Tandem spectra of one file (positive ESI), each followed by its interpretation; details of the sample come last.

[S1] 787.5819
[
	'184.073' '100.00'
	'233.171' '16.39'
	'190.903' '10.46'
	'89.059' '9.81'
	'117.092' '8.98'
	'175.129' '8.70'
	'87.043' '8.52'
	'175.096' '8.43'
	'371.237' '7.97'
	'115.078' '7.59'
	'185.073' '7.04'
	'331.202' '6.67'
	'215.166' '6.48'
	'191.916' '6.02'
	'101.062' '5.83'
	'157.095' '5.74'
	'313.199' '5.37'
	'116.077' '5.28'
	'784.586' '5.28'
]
Fragments with one fitting formula: 117.092 C6H13O2+, 89.059 C4H9O2+, 87.043 C4H7O2+. Formula: undetermined. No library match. It comes off at 9.6 min.

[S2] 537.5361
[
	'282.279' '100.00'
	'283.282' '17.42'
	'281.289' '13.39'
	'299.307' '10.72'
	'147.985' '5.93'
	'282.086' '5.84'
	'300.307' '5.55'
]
Candidate ion formulas, none certain: C34H69N2O2+, score 0.27. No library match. It comes off at 10.6 min.

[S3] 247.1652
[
	'124.087' '100.00' <C6H10N3+>
	'107.062' '23.78'
	'148.086' '21.31' <C8H10N3+ (loss of C4H9N3)>
	'83.061' '11.57' <C4H7N2+>
	'149.089' '7.26'
	'124.064' '7.10'
	'132.084' '5.27'
	'146.072' '5.27' <C8H8N3+>
	'209.890' '5.11'
	'106.065' '4.95' <C7H8N+>
]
Best ion formula, uncertain: C12H19N6+. (p = 0.74). It comes off at 13.3 min.

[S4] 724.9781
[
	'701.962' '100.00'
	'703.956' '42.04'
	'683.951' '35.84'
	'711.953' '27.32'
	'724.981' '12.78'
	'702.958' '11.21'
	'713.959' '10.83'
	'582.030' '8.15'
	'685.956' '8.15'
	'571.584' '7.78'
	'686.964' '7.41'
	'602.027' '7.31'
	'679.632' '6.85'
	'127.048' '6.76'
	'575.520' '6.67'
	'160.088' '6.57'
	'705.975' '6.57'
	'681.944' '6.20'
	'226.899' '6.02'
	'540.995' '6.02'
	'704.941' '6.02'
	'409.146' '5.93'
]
Formula: undetermined. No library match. It comes off at 13.7 min.

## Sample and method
Mass spectrometer: maXis
Study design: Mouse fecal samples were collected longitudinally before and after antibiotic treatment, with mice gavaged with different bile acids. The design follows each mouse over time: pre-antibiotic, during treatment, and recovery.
Sample metadata: run type: blank; method: maXis qTOF, LC-MS/MS
Project: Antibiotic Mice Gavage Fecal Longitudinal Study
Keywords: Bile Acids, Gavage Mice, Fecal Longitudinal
